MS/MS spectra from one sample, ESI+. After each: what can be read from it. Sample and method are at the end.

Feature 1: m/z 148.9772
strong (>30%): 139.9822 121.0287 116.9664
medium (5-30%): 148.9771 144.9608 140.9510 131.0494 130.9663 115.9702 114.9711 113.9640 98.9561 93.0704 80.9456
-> Likely inorganic or metal-containing ion. RT 1.8 min.

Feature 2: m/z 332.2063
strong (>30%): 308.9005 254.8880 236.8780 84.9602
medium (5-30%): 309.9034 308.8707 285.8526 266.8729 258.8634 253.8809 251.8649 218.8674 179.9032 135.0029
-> Unknown. RT 1.8 min.

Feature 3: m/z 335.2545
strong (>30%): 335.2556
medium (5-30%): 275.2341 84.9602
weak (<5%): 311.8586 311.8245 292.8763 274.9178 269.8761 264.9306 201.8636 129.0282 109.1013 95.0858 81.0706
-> Precursor loses C2H4O2 to 275.2341. By mass alone: 109.1013 C8H13+, 95.0858 C7H11+, 81.0706 C6H9+. RT 1.8 min.

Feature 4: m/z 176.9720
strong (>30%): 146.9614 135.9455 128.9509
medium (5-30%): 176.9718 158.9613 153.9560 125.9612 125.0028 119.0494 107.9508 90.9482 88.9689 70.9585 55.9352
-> Likely inorganic or metal-containing ion. RT 1.8 min.

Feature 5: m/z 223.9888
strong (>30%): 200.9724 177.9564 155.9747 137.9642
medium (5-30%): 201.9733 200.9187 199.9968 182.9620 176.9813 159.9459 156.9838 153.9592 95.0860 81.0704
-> Likely inorganic or metal-containing ion. RT 1.8 min.

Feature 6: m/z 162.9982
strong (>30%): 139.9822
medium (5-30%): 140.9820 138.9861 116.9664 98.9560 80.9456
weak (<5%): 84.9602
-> Likely inorganic or metal-containing ion. RT 1.8 min.

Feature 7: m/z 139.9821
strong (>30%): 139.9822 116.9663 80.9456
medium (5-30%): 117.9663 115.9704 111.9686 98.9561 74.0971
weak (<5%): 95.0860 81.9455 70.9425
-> Likely inorganic or metal-containing ion. RT 1.8 min.

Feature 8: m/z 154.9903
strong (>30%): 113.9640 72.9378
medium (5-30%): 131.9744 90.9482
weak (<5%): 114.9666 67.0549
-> Likely inorganic or metal-containing ion. RT 1.8 min.

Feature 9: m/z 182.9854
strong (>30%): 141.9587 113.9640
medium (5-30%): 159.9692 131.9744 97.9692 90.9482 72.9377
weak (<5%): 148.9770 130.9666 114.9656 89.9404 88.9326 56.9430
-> Likely inorganic or metal-containing ion. RT 1.8 min.

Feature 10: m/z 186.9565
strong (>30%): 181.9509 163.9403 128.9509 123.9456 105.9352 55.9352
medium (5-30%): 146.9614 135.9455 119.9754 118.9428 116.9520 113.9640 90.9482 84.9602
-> Likely inorganic or metal-containing ion. RT 1.8 min.

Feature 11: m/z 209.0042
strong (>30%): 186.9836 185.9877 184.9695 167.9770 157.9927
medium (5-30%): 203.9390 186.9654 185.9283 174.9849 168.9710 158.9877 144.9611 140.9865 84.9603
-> Likely inorganic or metal-containing ion. RT 1.8 min.

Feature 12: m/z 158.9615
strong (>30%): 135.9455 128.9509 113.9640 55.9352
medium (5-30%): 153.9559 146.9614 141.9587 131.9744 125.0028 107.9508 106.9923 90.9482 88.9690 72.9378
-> Likely inorganic or metal-containing ion. RT 1.8 min.

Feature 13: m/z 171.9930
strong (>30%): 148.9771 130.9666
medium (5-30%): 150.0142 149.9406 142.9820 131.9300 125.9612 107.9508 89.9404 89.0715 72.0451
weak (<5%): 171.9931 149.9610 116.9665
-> Likely inorganic or metal-containing ion. RT 1.8 min.

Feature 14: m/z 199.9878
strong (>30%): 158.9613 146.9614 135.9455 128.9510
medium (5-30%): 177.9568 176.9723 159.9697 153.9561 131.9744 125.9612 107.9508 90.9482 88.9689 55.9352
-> Likely inorganic or metal-containing ion. RT 1.8 min.

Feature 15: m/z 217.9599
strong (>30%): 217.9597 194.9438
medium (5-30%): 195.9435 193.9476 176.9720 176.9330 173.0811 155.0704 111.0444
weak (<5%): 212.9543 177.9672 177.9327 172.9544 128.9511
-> Likely inorganic or metal-containing ion. RT 1.9 min.

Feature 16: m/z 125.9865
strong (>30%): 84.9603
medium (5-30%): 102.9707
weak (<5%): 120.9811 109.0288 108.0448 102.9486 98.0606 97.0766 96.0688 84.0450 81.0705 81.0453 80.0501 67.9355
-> Reads as calcium adduct ion (CaC3H4NO2+). RT 1.9 min.

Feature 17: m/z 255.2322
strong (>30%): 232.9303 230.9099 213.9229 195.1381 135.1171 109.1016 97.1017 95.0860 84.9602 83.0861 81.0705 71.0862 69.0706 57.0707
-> The ion is C16H31O2+. RT 1.9 min.
Fragment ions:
m/z 57.0707 C4H9+
m/z 69.0706 C5H9+
m/z 71.0862 C5H11+
m/z 81.0705 C6H9+
m/z 83.0861 C6H11+
m/z 95.0860 C7H11+
m/z 97.1017 C7H13+
m/z 109.1016 C8H13+
m/z 135.1171 C10H15+

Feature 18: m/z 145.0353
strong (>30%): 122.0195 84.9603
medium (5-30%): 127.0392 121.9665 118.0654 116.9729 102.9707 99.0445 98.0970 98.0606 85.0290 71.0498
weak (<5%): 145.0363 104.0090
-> Unassigned. RT 1.9 min.

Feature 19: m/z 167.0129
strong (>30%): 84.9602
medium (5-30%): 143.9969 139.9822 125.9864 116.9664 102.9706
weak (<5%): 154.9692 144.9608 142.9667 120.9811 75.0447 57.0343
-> Likely inorganic or metal-containing ion. RT 1.9 min.

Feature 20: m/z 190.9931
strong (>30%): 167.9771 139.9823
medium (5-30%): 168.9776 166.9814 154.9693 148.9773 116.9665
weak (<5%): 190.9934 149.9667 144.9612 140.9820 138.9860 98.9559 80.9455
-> Likely inorganic or metal-containing ion. RT 1.9 min.

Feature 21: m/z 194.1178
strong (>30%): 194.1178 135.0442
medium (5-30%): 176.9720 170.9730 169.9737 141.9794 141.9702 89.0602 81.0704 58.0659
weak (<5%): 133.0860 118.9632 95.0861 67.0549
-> Likely formula C11H15NO2 ([M+H]+, ion C11H16NO2+). RT 1.9 min.
Fragment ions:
m/z 58.0659 C3H8N+
m/z 67.0549 C5H7+
m/z 81.0704 C6H9+
m/z 95.0861 C7H11+ (loss of C4H5NO2)
m/z 135.0442 C8H7O2+ (loss of C3H9N)
m/z 194.1178 C11H16NO2+ (precursor)

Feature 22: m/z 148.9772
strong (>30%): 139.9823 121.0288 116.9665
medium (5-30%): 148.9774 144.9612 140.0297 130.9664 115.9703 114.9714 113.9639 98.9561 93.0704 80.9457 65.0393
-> Likely inorganic or metal-containing ion. RT 1.9 min.

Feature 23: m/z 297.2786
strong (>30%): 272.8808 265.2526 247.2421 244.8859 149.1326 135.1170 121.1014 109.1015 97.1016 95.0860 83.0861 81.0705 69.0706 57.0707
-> A weak lead: FA 18:1 methyl ester, C19H36O2, [M+H]+. RT 1.9 min.
Fragment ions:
m/z 57.0707 C4H9+
m/z 69.0706 C5H9+
m/z 81.0705 C6H9+
m/z 83.0861 C6H11+
m/z 95.0860 C7H11+
m/z 97.1016 C7H13+
m/z 109.1015 C8H13+
m/z 121.1014 C9H13+
m/z 135.1170 C10H15+
m/z 149.1326 C11H17+
m/z 247.2421 C18H31+ (loss of CH6O2)
m/z 265.2526 C18H33O+ (loss of CH4O)

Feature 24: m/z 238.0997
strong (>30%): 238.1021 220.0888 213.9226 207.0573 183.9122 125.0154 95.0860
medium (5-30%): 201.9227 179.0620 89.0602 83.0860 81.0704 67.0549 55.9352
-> Precursor loses H2O to 220.0888, CH5N to 207.0573. By mass alone: 95.0860 C7H11+, 83.0860 C6H11+, 81.0704 C6H9+, 67.0549 C5H7+. RT 1.9 min.

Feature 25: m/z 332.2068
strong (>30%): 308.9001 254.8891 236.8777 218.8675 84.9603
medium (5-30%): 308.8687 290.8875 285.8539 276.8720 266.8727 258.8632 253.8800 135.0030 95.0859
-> By mass alone: 95.0859 C7H11+. RT 1.9 min.

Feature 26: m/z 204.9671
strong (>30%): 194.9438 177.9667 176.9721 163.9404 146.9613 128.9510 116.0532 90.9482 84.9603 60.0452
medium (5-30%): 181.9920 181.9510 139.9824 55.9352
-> Likely inorganic or metal-containing ion. RT 1.9 min.

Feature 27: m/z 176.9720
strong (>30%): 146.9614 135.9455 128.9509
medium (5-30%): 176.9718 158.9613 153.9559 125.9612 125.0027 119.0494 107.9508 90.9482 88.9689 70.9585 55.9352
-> Likely inorganic or metal-containing ion. RT 1.9 min.

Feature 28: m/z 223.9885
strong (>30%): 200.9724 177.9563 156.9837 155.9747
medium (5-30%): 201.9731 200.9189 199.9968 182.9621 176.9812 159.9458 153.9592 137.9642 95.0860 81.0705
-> Likely inorganic or metal-containing ion. RT 1.9 min.

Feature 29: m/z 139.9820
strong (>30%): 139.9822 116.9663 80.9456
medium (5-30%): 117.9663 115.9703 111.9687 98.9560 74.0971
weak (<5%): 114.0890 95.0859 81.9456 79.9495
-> Likely inorganic or metal-containing ion. RT 1.9 min.

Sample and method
Acquired on: Q Exactive
Preparation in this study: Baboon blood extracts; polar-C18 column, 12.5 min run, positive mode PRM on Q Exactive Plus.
Sample: run type: standard; method: polar-C18, positive PRM, Q Exactive Plus
Dataset: Massive UTEP BB Pos PRM 04192019
MassIVE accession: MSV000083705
